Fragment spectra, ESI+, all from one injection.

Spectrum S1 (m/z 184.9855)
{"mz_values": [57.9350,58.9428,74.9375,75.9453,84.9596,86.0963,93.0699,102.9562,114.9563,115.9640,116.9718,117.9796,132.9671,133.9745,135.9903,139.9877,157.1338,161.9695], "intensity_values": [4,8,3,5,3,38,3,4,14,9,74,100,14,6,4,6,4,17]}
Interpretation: Reads as inorganic or metal-containing ion. Estimated probability 0.80. tR 2.3 min.

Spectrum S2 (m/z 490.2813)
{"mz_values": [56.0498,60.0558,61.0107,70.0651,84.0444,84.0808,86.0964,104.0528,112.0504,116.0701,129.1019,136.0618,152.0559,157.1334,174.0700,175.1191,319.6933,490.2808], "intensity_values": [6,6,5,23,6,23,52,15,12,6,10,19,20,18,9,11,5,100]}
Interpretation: Fragments with one fitting formula: 157.1334 C8H17N2O+, 136.0618 C5H6N5+, 129.1019 C6H13N2O+, 116.0701 C5H10NO2+, 112.0504 C4H6N3O+, 86.0964 C5H12N+, 84.0808 C5H10N+, 84.0444 C4H6NO+, 70.0651 C4H8N+, 56.0498 C3H6N+. tR 2.3 min.

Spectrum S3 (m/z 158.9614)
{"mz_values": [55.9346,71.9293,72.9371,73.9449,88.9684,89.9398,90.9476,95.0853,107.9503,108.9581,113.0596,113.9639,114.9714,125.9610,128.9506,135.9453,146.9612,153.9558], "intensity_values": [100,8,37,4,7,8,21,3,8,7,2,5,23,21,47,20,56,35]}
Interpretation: Reads as inorganic or metal-containing ion. Estimated probability 0.80. tR 2.3 min.

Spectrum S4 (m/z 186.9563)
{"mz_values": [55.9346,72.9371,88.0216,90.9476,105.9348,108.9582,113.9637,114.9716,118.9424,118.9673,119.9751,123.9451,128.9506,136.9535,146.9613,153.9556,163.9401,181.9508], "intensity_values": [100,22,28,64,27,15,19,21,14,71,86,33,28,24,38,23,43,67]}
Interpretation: Reads as inorganic or metal-containing ion. Estimated probability 0.80. tR 2.3 min.

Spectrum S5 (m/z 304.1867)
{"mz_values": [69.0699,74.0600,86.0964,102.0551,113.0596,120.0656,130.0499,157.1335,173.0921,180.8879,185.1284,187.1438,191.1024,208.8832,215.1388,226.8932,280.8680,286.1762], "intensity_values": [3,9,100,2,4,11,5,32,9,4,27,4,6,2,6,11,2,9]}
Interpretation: Likely formula C13H25N3O5 ([M+H]+, ion C13H26N3O5+). Class: Polypeptides. Estimated probability 0.98. tR 2.3 min.
Peak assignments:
- 74.0600 = C3H8NO+
- 86.0964 = C5H12N+
- 120.0656 = C4H10NO3+
- 130.0499 = C5H8NO3+
- 157.1335 = C8H17N2O+
- 173.0921 = C7H13N2O3+
- 185.1284 = C9H17N2O2+
- 187.1438 = C9H19N2O2+
- 191.1024 = C7H15N2O4+
- 215.1388 = C10H19N2O3+ (loss of C3H7NO2)
- 286.1762 = C13H24N3O4+ (loss of H2O)
Ranked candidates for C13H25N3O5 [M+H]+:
- Ile-Ala-Thr, CCC(C)C(N)C(=O)NC(C)C(=O)NC(C(=O)O)C(C)O (0.23)
- Ile-Thr-Ala, CCC(C)C(N)C(=O)NC(C(=O)NC(C)C(=O)O)C(C)O (0.04)
- none of these (0.73)

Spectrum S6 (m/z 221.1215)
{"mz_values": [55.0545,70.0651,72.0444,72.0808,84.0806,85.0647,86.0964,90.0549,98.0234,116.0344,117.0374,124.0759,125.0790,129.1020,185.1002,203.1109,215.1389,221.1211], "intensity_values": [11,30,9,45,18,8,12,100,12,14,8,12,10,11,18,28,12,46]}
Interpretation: [M+H]+ of C9H17NO5, probably pantothenic acid, CC(C)(CO)C(O)C(=O)NCCC(=O)O. What was isolated is the M+1 isotope of that ion. Estimated probability 0.81. tR 2.3 min.

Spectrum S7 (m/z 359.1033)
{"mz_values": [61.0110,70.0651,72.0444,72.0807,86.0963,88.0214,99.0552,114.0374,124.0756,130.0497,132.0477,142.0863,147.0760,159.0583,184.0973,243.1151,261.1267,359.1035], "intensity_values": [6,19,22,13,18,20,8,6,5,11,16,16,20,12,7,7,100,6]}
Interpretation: [M+H]+ of C11H23N2O7PS, probably Phosphopantetheine, CC(C)(COP(=O)(O)O)C(O)C(=O)NCCC(=O)NCCS. Estimated probability 0.78. tR 2.3 min.
Peak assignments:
- 61.0110 = C2H5S+
- 70.0651 = C4H8N+
- 72.0444 = C3H6NO+
- 72.0807 = C4H10N+
- 86.0963 = C5H12N+
- 88.0214 = C3H6NS+
- 99.0552 = C4H7N2O+
- 114.0374 = C5H8NS+
- 124.0756 = C7H10NO+
- 130.0497 = C5H8NO3+
- 132.0477 = C5H10NOS+
- 142.0863 = C7H12NO2+
- 147.0760 = C5H11N2O3+
- 159.0583 = C6H11N2OS+
- 184.0973 = C9H14NO3+
- 261.1267 = C11H21N2O3S+ (loss of H3PO4)
- 359.1035 = C11H24N2O7PS+ (precursor)
Ranked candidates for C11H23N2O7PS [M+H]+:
- Phosphopantetheine, CC(C)(COP(=O)(O)O)C(O)C(=O)NCCC(=O)NCCS (0.78)
- none of these (0.22)

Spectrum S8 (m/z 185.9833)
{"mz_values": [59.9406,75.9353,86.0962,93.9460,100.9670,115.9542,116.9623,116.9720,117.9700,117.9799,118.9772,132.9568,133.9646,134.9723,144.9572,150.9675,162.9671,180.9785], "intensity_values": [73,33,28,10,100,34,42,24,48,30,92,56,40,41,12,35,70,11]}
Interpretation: Reads as inorganic or metal-containing ion. Estimated probability 0.80. tR 2.4 min.

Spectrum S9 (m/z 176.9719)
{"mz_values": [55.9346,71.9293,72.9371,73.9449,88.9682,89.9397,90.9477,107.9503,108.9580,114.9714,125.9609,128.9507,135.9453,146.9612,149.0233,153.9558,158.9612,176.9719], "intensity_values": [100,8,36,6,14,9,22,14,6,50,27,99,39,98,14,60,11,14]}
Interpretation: Reads as inorganic or metal-containing ion. Estimated probability 0.80. tR 2.4 min.

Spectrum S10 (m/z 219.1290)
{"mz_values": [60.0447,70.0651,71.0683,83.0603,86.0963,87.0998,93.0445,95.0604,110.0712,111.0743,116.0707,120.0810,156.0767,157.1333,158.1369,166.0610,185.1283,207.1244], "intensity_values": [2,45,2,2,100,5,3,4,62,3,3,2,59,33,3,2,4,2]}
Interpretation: Fragments with one fitting formula: 157.1333 C8H17N2O+, 86.0963 C5H12N+, 70.0651 C4H8N+. tR 2.4 min.

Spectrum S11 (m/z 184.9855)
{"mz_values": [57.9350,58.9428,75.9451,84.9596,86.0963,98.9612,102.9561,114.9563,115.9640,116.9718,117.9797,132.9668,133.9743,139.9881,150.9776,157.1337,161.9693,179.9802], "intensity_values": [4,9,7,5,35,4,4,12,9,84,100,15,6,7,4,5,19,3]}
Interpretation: Reads as inorganic or metal-containing ion. Estimated probability 0.80. tR 2.4 min.

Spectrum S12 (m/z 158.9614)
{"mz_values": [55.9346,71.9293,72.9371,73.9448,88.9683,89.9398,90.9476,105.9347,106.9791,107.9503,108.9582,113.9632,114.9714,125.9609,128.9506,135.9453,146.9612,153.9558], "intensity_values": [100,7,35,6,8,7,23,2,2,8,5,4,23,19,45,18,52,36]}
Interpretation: Reads as inorganic or metal-containing ion. Estimated probability 0.80. tR 2.4 min.

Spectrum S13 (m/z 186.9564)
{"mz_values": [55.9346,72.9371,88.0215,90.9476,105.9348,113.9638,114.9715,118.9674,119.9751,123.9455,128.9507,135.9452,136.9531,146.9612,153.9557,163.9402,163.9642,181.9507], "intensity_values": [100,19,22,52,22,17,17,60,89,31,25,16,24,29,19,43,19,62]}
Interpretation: Reads as inorganic or metal-containing ion. Estimated probability 0.80. tR 2.4 min.

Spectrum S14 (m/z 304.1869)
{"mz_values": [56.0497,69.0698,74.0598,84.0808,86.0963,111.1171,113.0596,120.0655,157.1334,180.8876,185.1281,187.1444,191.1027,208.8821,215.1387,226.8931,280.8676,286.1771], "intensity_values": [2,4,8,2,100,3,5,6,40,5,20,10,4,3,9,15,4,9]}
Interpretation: Likely formula C13H25N3O5 ([M+H]+, ion C13H26N3O5+). Class: Polypeptides. Estimated probability 0.97. tR 2.4 min.
Peak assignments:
- 74.0598 = C3H8NO+
- 86.0963 = C5H12N+
- 113.0596 = C6H9O2+
- 120.0655 = C4H10NO3+
- 157.1334 = C8H17N2O+
- 185.1281 = C9H17N2O2+
- 187.1444 = C9H19N2O2+
- 215.1387 = C10H19N2O3+ (loss of C3H7NO2)
Ranked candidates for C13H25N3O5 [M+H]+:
- Ile-Ala-Thr, CCC(C)C(N)C(=O)NC(C)C(=O)NC(C(=O)O)C(C)O (0.23)
- Ile-Thr-Ala, CCC(C)C(N)C(=O)NC(C(=O)NC(C)C(=O)O)C(C)O (0.04)
- none of these (0.73)

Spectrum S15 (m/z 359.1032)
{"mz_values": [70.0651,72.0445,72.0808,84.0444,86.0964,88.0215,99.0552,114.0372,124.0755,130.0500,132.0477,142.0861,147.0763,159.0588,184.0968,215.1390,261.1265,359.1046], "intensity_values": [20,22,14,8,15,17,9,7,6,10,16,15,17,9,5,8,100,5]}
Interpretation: [M+H]+ of C11H23N2O7PS, probably Phosphopantetheine, CC(C)(COP(=O)(O)O)C(O)C(=O)NCCC(=O)NCCS. Estimated probability 0.78. tR 2.4 min.
Peak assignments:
- 70.0651 = C4H8N+
- 72.0445 = C3H6NO+
- 72.0808 = C4H10N+
- 84.0444 = C4H6NO+
- 86.0964 = C5H12N+
- 88.0215 = C3H6NS+
- 99.0552 = C4H7N2O+
- 114.0372 = C5H8NS+
- 124.0755 = C7H10NO+
- 130.0500 = C5H8NO3+
- 132.0477 = C5H10NOS+
- 142.0861 = C7H12NO2+
- 147.0763 = C5H11N2O3+
- 159.0588 = C6H11N2OS+
- 184.0968 = C9H14NO3+
- 215.1390 = C10H19N2O3+
- 261.1265 = C11H21N2O3S+ (loss of H3PO4)
- 359.1046 = C11H24N2O7PS+ (precursor)
Ranked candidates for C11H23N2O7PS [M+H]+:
- Phosphopantetheine, CC(C)(COP(=O)(O)O)C(O)C(=O)NCCC(=O)NCCS (0.78)
- none of these (0.22)

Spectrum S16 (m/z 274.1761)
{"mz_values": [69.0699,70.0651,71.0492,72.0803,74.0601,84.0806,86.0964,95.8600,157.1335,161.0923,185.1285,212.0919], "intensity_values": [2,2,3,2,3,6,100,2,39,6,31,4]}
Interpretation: Likely formula C12H23N3O4 ([M+H]+, ion C12H24N3O4+). Class: Polypeptides. Estimated probability 0.99. tR 2.4 min.
Peak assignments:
- 84.0806 = C5H10N+
- 86.0964 = C5H12N+
- 157.1335 = C8H17N2O+
- 161.0923 = C6H13N2O3+
- 185.1285 = C9H17N2O2+ (loss of C3H7NO2)
Ranked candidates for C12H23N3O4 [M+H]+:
- Ile-Ala-Ala, CCC(C)C(N)C(=O)NC(C)C(=O)NC(C)C(=O)O (0.13)
- Leu-Ala-Ala, CC(C)CC(N)C(=O)NC(C)C(=O)NC(C)C(=O)O (0.07)
- Ala-Ile-Ala, CCC(C)C(NC(=O)C(C)N)C(=O)NC(C)C(=O)O (0.05)
- Ala-Leu-Ala, CC(C)CC(NC(=O)C(C)N)C(=O)NC(C)C(=O)O (0.03)
- none of these (0.72)

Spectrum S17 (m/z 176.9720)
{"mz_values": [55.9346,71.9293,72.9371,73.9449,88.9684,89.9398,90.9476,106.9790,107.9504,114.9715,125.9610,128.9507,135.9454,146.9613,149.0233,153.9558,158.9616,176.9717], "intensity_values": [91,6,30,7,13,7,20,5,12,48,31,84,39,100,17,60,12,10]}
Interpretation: Reads as inorganic or metal-containing ion. Estimated probability 0.80. tR 2.4 min.

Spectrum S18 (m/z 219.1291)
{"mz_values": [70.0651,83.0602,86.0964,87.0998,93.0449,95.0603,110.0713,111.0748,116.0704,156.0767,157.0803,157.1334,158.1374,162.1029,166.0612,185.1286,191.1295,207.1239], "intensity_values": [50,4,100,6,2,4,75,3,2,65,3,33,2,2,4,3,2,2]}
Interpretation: Fragments with one fitting formula: 157.1334 C8H17N2O+, 86.0964 C5H12N+, 70.0651 C4H8N+. tR 2.4 min.

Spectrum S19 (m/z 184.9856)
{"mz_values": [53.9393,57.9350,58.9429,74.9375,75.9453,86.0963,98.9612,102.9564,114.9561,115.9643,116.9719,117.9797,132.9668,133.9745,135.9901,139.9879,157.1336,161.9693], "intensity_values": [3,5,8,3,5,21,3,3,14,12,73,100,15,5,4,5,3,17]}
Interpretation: Reads as inorganic or metal-containing ion. Estimated probability 0.80. tR 2.4 min.

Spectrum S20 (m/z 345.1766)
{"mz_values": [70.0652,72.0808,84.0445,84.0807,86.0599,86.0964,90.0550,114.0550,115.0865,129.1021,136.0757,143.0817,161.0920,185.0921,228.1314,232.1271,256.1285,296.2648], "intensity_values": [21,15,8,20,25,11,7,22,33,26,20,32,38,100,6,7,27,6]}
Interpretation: [M+H]+ of C14H24N4O6; a weak lead is CC(=O)NC(C)C(=O)NC(C)C(=O)NC(C)C(=O)NC(C)C(=O)O or something close to it. Estimated probability 0.61. tR 2.4 min.
Peak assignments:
- 70.0652 = C4H8N+
- 72.0808 = C4H10N+
- 84.0445 = C4H6NO+
- 84.0807 = C5H10N+
- 86.0599 = C4H8NO+
- 86.0964 = C5H12N+
- 90.0550 = C3H8NO2+
- 114.0550 = C5H8NO2+
- 115.0865 = C5H11N2O+
- 129.1021 = C6H13N2O+
- 136.0757 = C8H10NO+
- 143.0817 = C6H11N2O2+
- 161.0920 = C6H13N2O3+
- 185.0921 = C8H13N2O3+
- 256.1285 = C11H18N3O4+ (loss of C3H7NO2)
Ranked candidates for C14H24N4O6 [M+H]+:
- CC(=O)NC(C)C(=O)NC(C)C(=O)NC(C)C(=O)NC(C)C(=O)O (0.61)
- none of these (0.39)

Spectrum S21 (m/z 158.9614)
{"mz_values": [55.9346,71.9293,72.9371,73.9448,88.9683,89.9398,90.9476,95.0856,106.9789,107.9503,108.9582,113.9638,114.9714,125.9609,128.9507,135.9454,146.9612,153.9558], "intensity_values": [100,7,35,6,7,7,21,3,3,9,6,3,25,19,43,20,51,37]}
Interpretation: Reads as inorganic or metal-containing ion. Estimated probability 0.80. tR 2.4 min.

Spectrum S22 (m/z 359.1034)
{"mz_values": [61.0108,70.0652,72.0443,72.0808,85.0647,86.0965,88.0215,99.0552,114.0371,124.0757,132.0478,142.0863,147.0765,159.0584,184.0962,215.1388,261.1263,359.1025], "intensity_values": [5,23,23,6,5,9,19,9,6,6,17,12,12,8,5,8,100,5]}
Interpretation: [M+H]+ of C11H23N2O7PS, probably Phosphopantetheine, CC(C)(COP(=O)(O)O)C(O)C(=O)NCCC(=O)NCCS. Estimated probability 0.79. tR 2.5 min.
Peak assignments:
- 61.0108 = C2H5S+
- 70.0652 = C4H8N+
- 72.0443 = C3H6NO+
- 72.0808 = C4H10N+
- 85.0647 = C5H9O+
- 86.0965 = C5H12N+
- 88.0215 = C3H6NS+
- 99.0552 = C4H7N2O+
- 114.0371 = C5H8NS+
- 124.0757 = C7H10NO+
- 132.0478 = C5H10NOS+
- 142.0863 = C7H12NO2+
- 147.0765 = C5H11N2O3+
- 159.0584 = C6H11N2OS+
- 184.0962 = C9H14NO3+
- 215.1388 = C10H19N2O3+
- 261.1263 = C11H21N2O3S+ (loss of H3PO4)
- 359.1025 = C11H24N2O7PS+ (precursor)
Ranked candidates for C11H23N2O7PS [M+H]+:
- Phosphopantetheine, CC(C)(COP(=O)(O)O)C(O)C(=O)NCCC(=O)NCCS (0.79)
- none of these (0.21)

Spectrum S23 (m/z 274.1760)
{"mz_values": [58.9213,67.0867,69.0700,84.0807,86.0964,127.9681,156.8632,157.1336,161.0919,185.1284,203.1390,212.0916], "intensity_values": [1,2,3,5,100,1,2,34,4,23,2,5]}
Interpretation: Likely formula C12H23N3O4 ([M+H]+, ion C12H24N3O4+). Class: Polypeptides. Estimated probability 0.99. tR 2.5 min.
Peak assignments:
- 84.0807 = C5H10N+
- 86.0964 = C5H12N+
- 157.1336 = C8H17N2O+
- 161.0919 = C6H13N2O3+
- 185.1284 = C9H17N2O2+ (loss of C3H7NO2)
Ranked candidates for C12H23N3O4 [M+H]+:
- Ile-Ala-Ala, CCC(C)C(N)C(=O)NC(C)C(=O)NC(C)C(=O)O (0.13)
- Leu-Ala-Ala, CC(C)CC(N)C(=O)NC(C)C(=O)NC(C)C(=O)O (0.07)
- Ala-Ile-Ala, CCC(C)C(NC(=O)C(C)N)C(=O)NC(C)C(=O)O (0.05)
- Ala-Leu-Ala, CC(C)CC(NC(=O)C(C)N)C(=O)NC(C)C(=O)O (0.03)
- none of these (0.72)

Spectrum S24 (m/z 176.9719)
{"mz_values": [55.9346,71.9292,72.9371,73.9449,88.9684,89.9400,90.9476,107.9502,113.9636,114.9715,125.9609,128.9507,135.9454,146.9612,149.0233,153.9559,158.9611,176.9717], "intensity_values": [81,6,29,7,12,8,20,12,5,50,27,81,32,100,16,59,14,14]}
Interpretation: Reads as inorganic or metal-containing ion. Estimated probability 0.80. tR 2.5 min.

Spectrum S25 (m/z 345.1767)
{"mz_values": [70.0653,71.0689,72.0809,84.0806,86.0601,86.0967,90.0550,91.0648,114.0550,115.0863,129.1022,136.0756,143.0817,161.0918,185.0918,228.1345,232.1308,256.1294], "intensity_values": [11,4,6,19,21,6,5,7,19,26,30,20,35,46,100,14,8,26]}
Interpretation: [M+H]+ of C14H24N4O6; a weak lead is CC(=O)NC(C)C(=O)NC(C)C(=O)NC(C)C(=O)NC(C)C(=O)O or something close to it. Estimated probability 0.60. tR 2.5 min.
Peak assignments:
- 70.0653 = C4H8N+
- 72.0809 = C4H10N+
- 84.0806 = C5H10N+
- 86.0601 = C4H8NO+
- 86.0967 = C5H12N+
- 90.0550 = C3H8NO2+
- 114.0550 = C5H8NO2+
- 115.0863 = C5H11N2O+
- 129.1022 = C6H13N2O+
- 136.0756 = C8H10NO+
- 143.0817 = C6H11N2O2+
- 161.0918 = C6H13N2O3+
- 185.0918 = C8H13N2O3+
- 228.1345 = C10H18N3O3+
- 256.1294 = C11H18N3O4+ (loss of C3H7NO2)
Ranked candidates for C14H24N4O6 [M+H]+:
- CC(=O)NC(C)C(=O)NC(C)C(=O)NC(C)C(=O)NC(C)C(=O)O (0.60)
- none of these (0.40)

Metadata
Source: Mus musculus
MS platform: Q Exactive
Study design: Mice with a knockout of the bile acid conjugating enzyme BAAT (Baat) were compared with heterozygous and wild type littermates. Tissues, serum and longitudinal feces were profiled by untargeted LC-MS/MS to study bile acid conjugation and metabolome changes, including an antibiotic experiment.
Material: feces
Genotype: Baat knockout
Extract: 70% methanol
Data set: BAAT knockout mouse metabolome
